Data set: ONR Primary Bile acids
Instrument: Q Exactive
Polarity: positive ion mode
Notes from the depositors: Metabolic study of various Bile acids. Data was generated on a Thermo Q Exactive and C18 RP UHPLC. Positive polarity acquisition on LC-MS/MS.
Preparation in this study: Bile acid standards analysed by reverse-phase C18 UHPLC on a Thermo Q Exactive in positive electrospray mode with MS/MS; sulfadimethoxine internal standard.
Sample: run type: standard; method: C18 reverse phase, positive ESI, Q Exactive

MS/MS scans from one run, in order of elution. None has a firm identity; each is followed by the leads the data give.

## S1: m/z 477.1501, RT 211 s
164.1069	999	C10H14NO+
149.0835	451	C9H11NO+•
431.1444	156	C21H23N2O8+ (CH2O2 lost)
148.0755	153	C9H10NO+
193.0729	100	C10H11NO3+•
136.0756	68	C8H10NO+
162.0915	66	C10H12NO+
204.0650	51	C11H10NO3+
299.1765	29
160.0760	28
387.1567	28
178.0486	21
134.0596	20
Call: C22H25N2O10+; most likely C22H24N2O10 as [M+H]+. No structure assigned. Likely class: Carboxylic acids and derivatives.
Candidates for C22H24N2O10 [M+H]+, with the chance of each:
  BAPTA, O=C(O)CN(CC(=O)O)c1ccccc1OCCOc1ccccc1N(CC(=O)O)CC(=O)O (30%)
  O=C(O)CN(CC(=O)O)c1cccc(O)c1CCc1c(O)cccc1N(CC(=O)O)CC(=O)O (3%)
  none of these (67%)

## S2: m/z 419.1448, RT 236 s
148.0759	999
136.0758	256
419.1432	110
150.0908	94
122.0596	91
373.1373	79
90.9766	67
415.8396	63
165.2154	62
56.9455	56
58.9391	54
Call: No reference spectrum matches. Tentative formulas, best first: C20H23N2O8+ 0.91. If right, neutral C20H22N2O8, [M+H]+. Under C20H23N2O8+: fragment formulas: 150.0908 C9H12NO+, 148.0759 C9H10NO+, 136.0758 C8H10NO+, 122.0596 C7H8NO+.

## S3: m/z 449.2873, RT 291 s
431.2778	999	C24H40NaO5+ (H2O lost)
355.2635	360	C24H35O2+ (H7NaO4 lost)
447.2424	222
373.2744	212	C24H37O3+ (H5NaO3 lost)
159.1167	87	C12H15+
432.2791	80
431.2315	69
429.2315	69
164.9414	64
91.9268	56
Call: Tentative composition C24H42NaO6+.
